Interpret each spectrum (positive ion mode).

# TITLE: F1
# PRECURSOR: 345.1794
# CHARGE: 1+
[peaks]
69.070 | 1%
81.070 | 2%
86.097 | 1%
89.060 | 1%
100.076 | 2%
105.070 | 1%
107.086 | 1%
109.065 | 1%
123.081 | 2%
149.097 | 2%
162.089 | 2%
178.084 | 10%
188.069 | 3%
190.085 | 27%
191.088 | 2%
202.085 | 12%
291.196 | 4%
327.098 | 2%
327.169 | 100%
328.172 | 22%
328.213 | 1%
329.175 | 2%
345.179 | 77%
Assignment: Losses from the precursor: H2O to 327.169. Ranked ion formulas (unconfirmed): C17H26N2NaO4+ (75% of fragment height). Elutes at 3.1 min.

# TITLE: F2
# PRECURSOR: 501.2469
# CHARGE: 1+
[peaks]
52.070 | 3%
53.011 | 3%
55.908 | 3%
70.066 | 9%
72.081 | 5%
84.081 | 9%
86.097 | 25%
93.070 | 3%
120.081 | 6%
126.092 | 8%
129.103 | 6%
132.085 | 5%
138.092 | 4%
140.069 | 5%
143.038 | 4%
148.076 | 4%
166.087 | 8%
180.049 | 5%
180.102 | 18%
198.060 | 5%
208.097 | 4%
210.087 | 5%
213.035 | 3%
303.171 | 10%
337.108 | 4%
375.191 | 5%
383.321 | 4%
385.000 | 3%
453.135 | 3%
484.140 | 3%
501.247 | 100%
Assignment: Fragments with one fitting formula: 166.087 C9H12NO2+, 138.092 C8H12NO+, 129.103 C6H13N2O+, 126.092 C7H12NO+, 120.081 C8H10N+, 93.070 C7H9+, 86.097 C5H12N+, 84.081 C5H10N+, 72.081 C4H10N+, 70.066 C4H8N+. Elutes at 3.1 min.

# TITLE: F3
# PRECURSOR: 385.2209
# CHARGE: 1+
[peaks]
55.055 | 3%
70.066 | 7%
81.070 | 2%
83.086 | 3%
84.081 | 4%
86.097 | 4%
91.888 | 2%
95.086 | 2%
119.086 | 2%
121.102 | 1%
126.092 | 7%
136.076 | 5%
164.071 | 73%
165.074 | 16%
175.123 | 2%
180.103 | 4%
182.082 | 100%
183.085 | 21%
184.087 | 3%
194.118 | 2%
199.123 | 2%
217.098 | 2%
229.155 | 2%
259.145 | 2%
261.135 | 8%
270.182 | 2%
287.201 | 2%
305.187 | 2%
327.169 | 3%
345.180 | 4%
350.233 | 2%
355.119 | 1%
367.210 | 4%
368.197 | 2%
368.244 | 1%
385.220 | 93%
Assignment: Ion formula C18H34NaO7+; adduct and structure open. This ion alone may not settle the call. Some main peaks are unassigned, so the spectrum may be mixed. Elutes at 3.1 min.

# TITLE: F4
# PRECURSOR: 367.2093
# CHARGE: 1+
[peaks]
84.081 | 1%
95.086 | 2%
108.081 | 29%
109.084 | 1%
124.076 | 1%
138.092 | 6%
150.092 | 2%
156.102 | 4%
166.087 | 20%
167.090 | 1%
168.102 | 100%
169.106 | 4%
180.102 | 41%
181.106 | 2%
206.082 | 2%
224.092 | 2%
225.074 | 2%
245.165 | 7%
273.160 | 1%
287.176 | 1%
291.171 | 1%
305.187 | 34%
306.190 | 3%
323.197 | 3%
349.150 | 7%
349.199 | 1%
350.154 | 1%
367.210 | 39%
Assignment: Ion formula probably C18H32NaO6+. This ion alone may not settle the call. Some main peaks are unassigned, so the spectrum may be mixed. Elutes at 3.1 min.

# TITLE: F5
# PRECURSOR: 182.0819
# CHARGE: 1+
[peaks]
56.943 | 2%
57.070 | 3%
72.081 | 34%
72.938 | 10%
90.948 | 4%
96.972 | 1%
97.969 | 4%
112.967 | 3%
113.964 | 69%
130.967 | 1%
131.975 | 9%
136.076 | 77% = C8H10NO+ loss of CH2O2
137.080 | 7%
140.071 | 1%
140.962 | 1%
141.959 | 20%
156.139 | 3%
159.969 | 8%
164.071 | 100% = C9H10NO2+ loss of H2O
165.074 | 11%
182.082 | 2% = C9H12NO3+ (precursor)
Assignment: Ion formula probably C9H12NO3+. Confidence 0.68. Elutes at 3.1 min.
Chance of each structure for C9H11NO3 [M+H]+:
- Tyrosine, NC(Cc1ccc(O)cc1)C(=O)O: 0.12
- other: 0.88

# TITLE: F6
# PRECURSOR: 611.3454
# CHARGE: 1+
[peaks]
55.055 | 5% = C4H7+
70.066 | 7% = C4H8N+
83.086 | 6% = C6H11+
84.081 | 2%
86.097 | 5% = C5H12N+
98.060 | 7% = C5H8NO+
108.081 | 4%
116.071 | 1%
120.081 | 2%
124.076 | 21% = C7H10NO+
125.080 | 2%
126.092 | 7% = C7H12NO+
142.087 | 13% = C7H12NO2+
152.071 | 3%
166.087 | 30% = C9H12NO2+
167.090 | 3%
178.087 | 5% = C10H12NO2+
180.103 | 22% = C10H14NO2+
181.106 | 4%
285.161 | 5% = C17H21N2O2+
303.171 | 2%
305.187 | 2%
306.191 | 2%
319.166 | 2%
327.172 | 3%
344.174 | 4%
345.151 | 2%
345.182 | 100% = C19H25N2O4+
346.185 | 26%
347.188 | 2%
470.266 | 28% = C26H36N3O5+
470.298 | 2%
471.270 | 10%
486.262 | 11% = C26H36N3O6+
487.265 | 3%
611.345 | 11% = C33H47N4O7+ (precursor)
Assignment: Ion C33H47N4O7+, likely [M+H]+ of C33H46N4O7; structure open. Confidence 0.85. Elutes at 3.1 min.
Chance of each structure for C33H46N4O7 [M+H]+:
- CCC1C(C=C2NC(Cc3[nH]c(CC4NC(=O)C(C(C)O)=C4C)c(C)c3CCC(=O)O)=C(CCC(=O)O)C2C)NC(=O)C1C: 0.09
- CCC1C(CC2=NC(Cc3[nH]c(CC4NC(=O)C(CCO)=C4C)c(C)c3CCC(=O)O)C(CCC(=O)O)=C2C)NC(=O)C1C (in silico): 0.07
- CCC1=C(C)C(Cc2[nH]c(Cc3[nH]c(CC4NC(=O)C(C)C4CCO)c(C)c3CCC(=O)O)c(CCC(=O)O)c2C)NC1=O (in silico): 0.04
- other: 0.80

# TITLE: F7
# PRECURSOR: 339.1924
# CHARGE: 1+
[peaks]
83.086 | 2%
126.092 | 4% = C7H12NO+
136.076 | 11% = C8H10NO+
164.071 | 100% = C9H10NO2+
165.074 | 11%
182.082 | 69% = C9H12NO3+
183.085 | 8%
Assignment: Ion formula probably C17H27N2O5+. This ion alone may not settle the call. Confidence 0.72. Elutes at 3.1 min.

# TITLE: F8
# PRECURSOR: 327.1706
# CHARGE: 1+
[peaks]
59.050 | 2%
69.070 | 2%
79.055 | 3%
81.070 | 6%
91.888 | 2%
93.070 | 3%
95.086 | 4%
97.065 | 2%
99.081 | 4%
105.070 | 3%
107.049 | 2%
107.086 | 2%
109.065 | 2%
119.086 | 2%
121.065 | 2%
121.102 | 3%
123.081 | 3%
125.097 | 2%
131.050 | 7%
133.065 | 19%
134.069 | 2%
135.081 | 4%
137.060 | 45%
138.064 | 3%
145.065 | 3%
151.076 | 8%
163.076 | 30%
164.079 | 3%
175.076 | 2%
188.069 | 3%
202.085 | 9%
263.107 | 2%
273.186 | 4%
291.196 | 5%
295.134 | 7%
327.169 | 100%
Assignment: Fragments with one fitting formula: 151.076 C9H11O2+, 137.060 C8H9O2+, 135.081 C9H11O+, 125.097 C8H13O+, 123.081 C8H11O+, 121.102 C9H13+, 121.065 C8H9O+, 107.086 C8H11+, 105.070 C8H9+, 99.081 C6H11O+, 97.065 C6H9O+, 95.086 C7H11+, 93.070 C7H9+, 81.070 C6H9+, 79.055 C6H7+, 69.070 C5H9+, 59.050 C3H7O+. Ranked ion formulas (unconfirmed): C19H23N2O3+ (76% of fragment height). Elutes at 3.1 min.

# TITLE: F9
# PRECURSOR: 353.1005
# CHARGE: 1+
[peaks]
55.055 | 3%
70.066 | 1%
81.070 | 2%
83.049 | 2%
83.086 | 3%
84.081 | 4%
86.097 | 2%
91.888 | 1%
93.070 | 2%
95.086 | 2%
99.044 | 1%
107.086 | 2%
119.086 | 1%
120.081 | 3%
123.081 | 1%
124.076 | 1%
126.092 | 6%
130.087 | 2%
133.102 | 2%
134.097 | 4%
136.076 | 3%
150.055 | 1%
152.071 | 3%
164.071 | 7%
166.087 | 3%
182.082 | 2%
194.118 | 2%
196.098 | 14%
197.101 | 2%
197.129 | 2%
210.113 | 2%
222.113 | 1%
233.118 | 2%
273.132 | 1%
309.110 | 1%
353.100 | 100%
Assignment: Losses from the precursor: CO2 to 309.110. Fragments with one fitting formula: 166.087 C9H12NO2+, 152.071 C8H10NO2+, 136.076 C8H10NO+, 134.097 C9H12N+, 133.102 C10H13+, 130.087 C6H12NO2+, 126.092 C7H12NO+, 124.076 C7H10NO+, 123.081 C8H11O+, 120.081 C8H10N+, 119.086 C9H11+, 107.086 C8H11+, 99.044 C5H7O2+, 95.086 C7H11+, 93.070 C7H9+, 86.097 C5H12N+, 84.081 C5H10N+, 83.086 C6H11+, 83.049 C5H7O+, 81.070 C6H9+, 70.066 C4H8N+, 55.055 C4H7+. Ranked ion formulas (unconfirmed): C16H21N2O3S2+ (100% of fragment height). Elutes at 3.2 min.

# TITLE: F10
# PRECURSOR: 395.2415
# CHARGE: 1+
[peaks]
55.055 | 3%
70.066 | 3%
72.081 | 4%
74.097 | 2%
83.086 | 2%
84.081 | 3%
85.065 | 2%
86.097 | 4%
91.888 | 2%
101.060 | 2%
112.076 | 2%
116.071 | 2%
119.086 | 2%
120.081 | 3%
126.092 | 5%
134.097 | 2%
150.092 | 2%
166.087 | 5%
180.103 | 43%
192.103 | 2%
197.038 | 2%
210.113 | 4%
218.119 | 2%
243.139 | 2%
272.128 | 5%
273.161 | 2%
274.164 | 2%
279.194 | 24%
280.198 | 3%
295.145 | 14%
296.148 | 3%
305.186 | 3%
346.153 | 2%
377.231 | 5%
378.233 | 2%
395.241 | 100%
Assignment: Ion formula probably C20H36NaO6+. Elutes at 3.2 min.

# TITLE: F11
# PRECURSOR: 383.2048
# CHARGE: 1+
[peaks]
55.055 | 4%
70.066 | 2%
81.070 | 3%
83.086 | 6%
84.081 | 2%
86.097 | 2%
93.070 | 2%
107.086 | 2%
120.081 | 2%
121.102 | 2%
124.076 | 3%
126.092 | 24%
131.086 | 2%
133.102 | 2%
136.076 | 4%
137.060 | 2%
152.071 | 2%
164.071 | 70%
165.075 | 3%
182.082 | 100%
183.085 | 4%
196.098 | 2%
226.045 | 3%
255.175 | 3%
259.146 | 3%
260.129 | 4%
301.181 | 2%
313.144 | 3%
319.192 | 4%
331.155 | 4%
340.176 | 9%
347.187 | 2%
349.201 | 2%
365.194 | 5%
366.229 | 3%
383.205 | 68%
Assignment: Fragments with one fitting formula: 126.092 C7H12NO+, 83.086 C6H11+. Elutes at 3.2 min.

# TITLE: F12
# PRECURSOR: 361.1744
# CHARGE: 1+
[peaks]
67.055 | 12% = C5H7+
69.070 | 13% = C5H9+
79.055 | 9% = C6H7+
81.070 | 28% = C6H9+
91.054 | 8% = C7H7+
93.070 | 15% = C7H9+
95.049 | 10% = C6H7O+
95.086 | 15% = C7H11+
97.065 | 27% = C6H9O+
99.081 | 12% = C6H11O+
105.070 | 11% = C8H9+
107.086 | 15% = C8H11+
109.065 | 17% = C7H9O+
109.102 | 16% = C8H13+
119.086 | 12% = C9H11+
121.102 | 13% = C9H13+
123.081 | 11% = C8H11O+
125.097 | 11% = C8H13O+
131.086 | 10% = C10H11+
133.102 | 9% = C10H13+
137.097 | 26% = C9H13O+
145.102 | 10% = C11H13+
147.118 | 13% = C11H15+
148.074 | 18% = C7H11NNaO+
155.107 | 13% = C9H15O2+
163.112 | 12% = C11H15O+
173.118 | 13% = C9H17O3+
189.113 | 9% = C9H17O4+
195.139 | 10% = C12H19O2+
204.064 | 50% = C9H11NNaO3+
234.111 | 17% = C11H17NNaO3+
251.165 | 11% = C15H23O3+
273.186 | 26%
291.196 | 71%
309.207 | 34%
361.174 | 100% = C17H26N2NaO5+ (precursor)
Assignment: Ion formula C17H26N2NaO5+; adduct and structure open. This ion alone may not settle the call. Confidence 0.92. Elutes at 3.2 min.

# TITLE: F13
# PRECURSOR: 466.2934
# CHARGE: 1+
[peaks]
55.055 | 2%
67.055 | 2%
70.065 | 2%
71.086 | 2%
79.055 | 2%
81.070 | 2%
83.061 | 2%
83.086 | 3%
84.081 | 2%
86.097 | 4%
89.060 | 2%
91.889 | 2%
93.070 | 2%
95.061 | 5% = C5H7N2+
95.086 | 2%
97.101 | 2%
105.070 | 2%
107.086 | 2%
110.072 | 72% = C5H8N3+
111.075 | 2%
112.088 | 2%
125.097 | 2%
126.092 | 3%
156.077 | 100% = C6H10N3O2+
157.081 | 2%
166.087 | 2%
180.102 | 13% = C10H14NO2+
181.106 | 2%
202.085 | 2%
207.114 | 2%
285.161 | 2%
343.166 | 7%
344.174 | 35%
345.179 | 3%
404.292 | 2%
466.292 | 21% = C24H40N3O6+ (precursor)
Assignment: Ion formula probably C24H40N3O6+. Confidence 0.64. Elutes at 3.2 min.

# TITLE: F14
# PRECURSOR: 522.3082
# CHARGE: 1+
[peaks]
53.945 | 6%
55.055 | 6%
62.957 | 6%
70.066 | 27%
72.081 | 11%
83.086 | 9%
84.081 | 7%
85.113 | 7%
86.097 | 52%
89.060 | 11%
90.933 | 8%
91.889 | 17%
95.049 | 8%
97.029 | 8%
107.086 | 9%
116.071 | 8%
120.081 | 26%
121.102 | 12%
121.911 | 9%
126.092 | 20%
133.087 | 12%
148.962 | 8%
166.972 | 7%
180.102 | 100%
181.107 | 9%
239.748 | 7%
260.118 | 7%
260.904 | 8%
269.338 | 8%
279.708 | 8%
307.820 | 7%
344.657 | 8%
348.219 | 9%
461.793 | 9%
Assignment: Fragments with one fitting formula: 133.087 C6H13O3+, 126.092 C7H12NO+, 121.102 C9H13+, 120.081 C8H10N+, 116.071 C5H10NO2+, 107.086 C8H11+, 97.029 C5H5O2+, 95.049 C6H7O+, 89.060 C4H9O2+, 86.097 C5H12N+, 84.081 C5H10N+, 83.086 C6H11+, 72.081 C4H10N+, 70.066 C4H8N+, 55.055 C4H7+. Ranked ion formulas (unconfirmed): C28H44NO8+ (69% of fragment height). Elutes at 3.2 min.

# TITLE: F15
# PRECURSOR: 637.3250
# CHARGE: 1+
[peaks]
70.066 | 1%
126.092 | 2%
180.103 | 2%
271.145 | 5% = C16H19N2O2+
272.148 | 1%
285.160 | 2%
329.151 | 2%
343.166 | 31% = C19H23N2O4+
344.174 | 100% = C19H24N2O4+•
345.177 | 21%
346.180 | 1%
469.258 | 3%
470.260 | 1%
512.241 | 2%
637.326 | 2% = C34H45N4O8+ (precursor)
Assignment: Ion formula probably C34H45N4O8+. This ion alone may not settle the call. Confidence 0.67. Elutes at 3.2 min.

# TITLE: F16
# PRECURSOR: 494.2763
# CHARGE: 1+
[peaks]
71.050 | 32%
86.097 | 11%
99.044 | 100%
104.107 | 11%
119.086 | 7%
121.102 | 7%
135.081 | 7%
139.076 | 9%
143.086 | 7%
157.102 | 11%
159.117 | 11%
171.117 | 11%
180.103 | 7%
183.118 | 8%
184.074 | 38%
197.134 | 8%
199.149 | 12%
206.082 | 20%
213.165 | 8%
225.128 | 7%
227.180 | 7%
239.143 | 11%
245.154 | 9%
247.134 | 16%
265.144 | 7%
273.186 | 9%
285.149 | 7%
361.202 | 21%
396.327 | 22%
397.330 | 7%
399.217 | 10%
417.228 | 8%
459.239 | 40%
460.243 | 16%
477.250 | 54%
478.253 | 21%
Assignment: Losses from the precursor: NH3 to 477.250, H2O + NH3 to 459.239. Ranked ion formulas (unconfirmed): C26H40NO8+ (85% of fragment height). Assuming C26H40NO8+: peaks explained: 477.250 C26H37O8+, 459.239 C26H35O7+, 417.228 C24H33O6+, 399.217 C24H31O5+, 361.202 C21H29O5+, 285.149 C18H21O3+, 273.186 C18H25O2+, 265.144 C15H21O4+, 247.134 C15H19O3+, 245.154 C16H21O2+, 239.143 C17H19O+, 227.180 C17H23+, 225.128 C16H17O+, 213.165 C16H21+, 206.082 C11H12NO3+, 199.149 C15H19+, 197.134 C15H17+, 183.118 C14H15+, 180.103 C10H14NO2+, 171.117 C13H15+, 159.117 C12H15+, 157.102 C12H13+, 143.086 C11H11+, 139.076 C8H11O2+, 135.081 C9H11O+, 121.102 C9H13+, 119.086 C9H11+, 99.044 C5H7O2+, 71.050 C4H7O+. Elutes at 3.2 min.

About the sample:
Organism: Homo sapiens
MS platform: Q Exactive
Preparation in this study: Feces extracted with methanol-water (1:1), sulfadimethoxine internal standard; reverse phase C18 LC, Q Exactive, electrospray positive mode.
This injection: treatment: vegan diet; extract: methanol-water (1:1); material form: aqueous; material: feces; method: Q Exactive, C18 reverse phase, positive mode
Dataset: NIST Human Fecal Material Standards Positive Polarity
